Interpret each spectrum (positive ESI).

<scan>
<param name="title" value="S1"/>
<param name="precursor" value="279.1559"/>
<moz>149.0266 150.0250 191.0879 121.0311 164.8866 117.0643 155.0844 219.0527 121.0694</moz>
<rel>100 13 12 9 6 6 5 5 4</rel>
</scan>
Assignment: Tentative composition C16H23O4+. This scan alone may not settle the call. Much of the strong signal is not assigned to this ion. RT 808 s.

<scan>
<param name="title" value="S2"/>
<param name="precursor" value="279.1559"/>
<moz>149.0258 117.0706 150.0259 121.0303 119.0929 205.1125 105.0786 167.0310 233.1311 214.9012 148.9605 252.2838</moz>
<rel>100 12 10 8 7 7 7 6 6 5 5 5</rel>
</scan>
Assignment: Ion C16H23O4+, likely [M+H]+ of C16H22O4; structure open. Much of the strong signal is not assigned to this ion. RT 838 s.

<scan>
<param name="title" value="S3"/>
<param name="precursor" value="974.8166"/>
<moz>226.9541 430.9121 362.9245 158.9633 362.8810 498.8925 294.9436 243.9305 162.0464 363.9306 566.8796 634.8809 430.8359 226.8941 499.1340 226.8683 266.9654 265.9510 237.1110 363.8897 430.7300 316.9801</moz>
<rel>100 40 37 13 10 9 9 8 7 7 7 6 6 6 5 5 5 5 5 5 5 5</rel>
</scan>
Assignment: Tentative composition C63H108NO6+. This scan alone may not settle the call. Much of the strong signal is not assigned to this ion. RT 675 s.

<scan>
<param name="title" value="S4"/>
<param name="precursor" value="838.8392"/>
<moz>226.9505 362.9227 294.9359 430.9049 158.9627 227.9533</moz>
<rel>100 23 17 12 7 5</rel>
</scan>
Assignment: Likely salt cluster ion: C12H8O20F6Na11+. RT 702 s.

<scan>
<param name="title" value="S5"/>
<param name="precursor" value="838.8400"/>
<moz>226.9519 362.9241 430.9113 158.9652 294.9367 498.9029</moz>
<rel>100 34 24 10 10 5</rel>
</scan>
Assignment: Likely salt cluster ion: C12H8O20F6Na11+. RT 734 s.

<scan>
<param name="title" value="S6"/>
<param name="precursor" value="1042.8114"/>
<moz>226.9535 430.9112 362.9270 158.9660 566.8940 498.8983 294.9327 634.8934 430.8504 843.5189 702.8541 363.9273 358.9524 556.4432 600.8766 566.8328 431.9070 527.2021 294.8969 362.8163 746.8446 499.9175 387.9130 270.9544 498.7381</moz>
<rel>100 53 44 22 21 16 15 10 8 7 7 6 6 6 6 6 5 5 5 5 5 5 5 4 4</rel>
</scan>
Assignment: Likely salt cluster ion: C15H11O26F6Na14+. RT 723 s.

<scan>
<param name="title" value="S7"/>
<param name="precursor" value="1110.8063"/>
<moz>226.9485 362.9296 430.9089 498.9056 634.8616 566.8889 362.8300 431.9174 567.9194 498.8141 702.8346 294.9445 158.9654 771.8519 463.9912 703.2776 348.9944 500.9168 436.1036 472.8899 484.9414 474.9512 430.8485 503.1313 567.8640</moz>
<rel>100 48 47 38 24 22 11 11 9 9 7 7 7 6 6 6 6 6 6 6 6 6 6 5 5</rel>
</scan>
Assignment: Likely salt cluster ion: C16H12O28F6Na15+. RT 724 s.

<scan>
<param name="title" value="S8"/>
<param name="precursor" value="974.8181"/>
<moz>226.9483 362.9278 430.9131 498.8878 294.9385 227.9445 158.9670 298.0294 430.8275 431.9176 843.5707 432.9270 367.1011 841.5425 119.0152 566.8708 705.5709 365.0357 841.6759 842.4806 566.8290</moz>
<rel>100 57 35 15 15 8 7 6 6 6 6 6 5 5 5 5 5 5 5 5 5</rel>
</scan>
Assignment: Likely salt cluster ion: C14H10O24F6Na13+. This scan alone may not settle the call. RT 707 s.

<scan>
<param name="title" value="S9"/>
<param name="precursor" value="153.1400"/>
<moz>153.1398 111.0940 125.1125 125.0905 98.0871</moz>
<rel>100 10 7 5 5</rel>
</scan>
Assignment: Composition C9H17N2+; not identified further. This scan alone may not settle the call. RT 694 s.

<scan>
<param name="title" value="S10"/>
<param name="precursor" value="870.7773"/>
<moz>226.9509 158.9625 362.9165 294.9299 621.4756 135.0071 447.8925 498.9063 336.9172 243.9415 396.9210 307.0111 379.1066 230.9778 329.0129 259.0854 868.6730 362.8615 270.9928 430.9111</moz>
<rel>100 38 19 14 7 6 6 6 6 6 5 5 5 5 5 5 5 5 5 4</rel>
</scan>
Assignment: Likely salt cluster ion: C9H16O25P2Na9K2+. RT 726 s.

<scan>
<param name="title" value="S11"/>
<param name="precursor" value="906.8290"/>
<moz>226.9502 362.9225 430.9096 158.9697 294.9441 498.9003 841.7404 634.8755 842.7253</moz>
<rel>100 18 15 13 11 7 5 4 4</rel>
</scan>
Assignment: Likely salt cluster ion: C13H13O26Na14+. RT 697 s.

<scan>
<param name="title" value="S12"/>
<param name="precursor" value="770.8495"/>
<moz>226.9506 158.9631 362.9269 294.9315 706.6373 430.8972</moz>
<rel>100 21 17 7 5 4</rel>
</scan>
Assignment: Likely salt cluster ion: C11H7O18F6Na10+. RT 686 s.

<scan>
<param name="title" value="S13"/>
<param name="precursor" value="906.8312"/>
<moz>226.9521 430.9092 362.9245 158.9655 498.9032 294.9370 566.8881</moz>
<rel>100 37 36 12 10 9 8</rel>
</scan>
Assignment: Likely salt cluster ion: C13H13O26Na14+. This scan alone may not settle the call. RT 734 s.

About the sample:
Source given for the study: animalia
MS platform: maXis
Preparation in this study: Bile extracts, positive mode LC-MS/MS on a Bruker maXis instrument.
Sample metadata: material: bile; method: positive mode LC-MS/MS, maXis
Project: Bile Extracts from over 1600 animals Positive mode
Tags: Bile Acids, Animals, Bile Salts
MassIVE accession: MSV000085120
